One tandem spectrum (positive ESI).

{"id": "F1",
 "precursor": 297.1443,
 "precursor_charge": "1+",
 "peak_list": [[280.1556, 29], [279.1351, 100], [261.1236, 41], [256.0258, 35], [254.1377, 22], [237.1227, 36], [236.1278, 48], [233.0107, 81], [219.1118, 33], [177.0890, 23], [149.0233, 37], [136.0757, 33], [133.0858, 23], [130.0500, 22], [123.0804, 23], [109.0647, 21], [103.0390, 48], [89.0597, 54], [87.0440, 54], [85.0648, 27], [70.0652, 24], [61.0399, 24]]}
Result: Neutral losses: 2 H2O to 261.1236, HNCO to 254.1377, C2H4O2 to 237.1227. Small ions: 136.0757 C8H10NO+, 133.0858 C6H13O3+, 123.0804 C8H11O+, 103.0390 C4H7O3+, 89.0597 C4H9O2+, 87.0440 C4H7O2+, 85.0648 C5H9O+, 70.0652 C4H8N+. Often a marker: 136.0757 (tyrosine immonium), 133.0858 (polyethylene glycol unit), 89.0597 (polyethylene glycol unit); isomers are possible. No formula scored well. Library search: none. RT 2.0 min.

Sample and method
Source given for the study: built environment
Acquired on: Q Exactive
Study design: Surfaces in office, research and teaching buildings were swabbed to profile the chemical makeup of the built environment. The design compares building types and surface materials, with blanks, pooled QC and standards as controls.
Surface location: door_handle_lab
Method: C18 positive ESI Q Exactive Plus
Material: metal surface swab
Extract: 50% ethanol
Setting: research building
Project: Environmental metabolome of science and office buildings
Tags: built environment
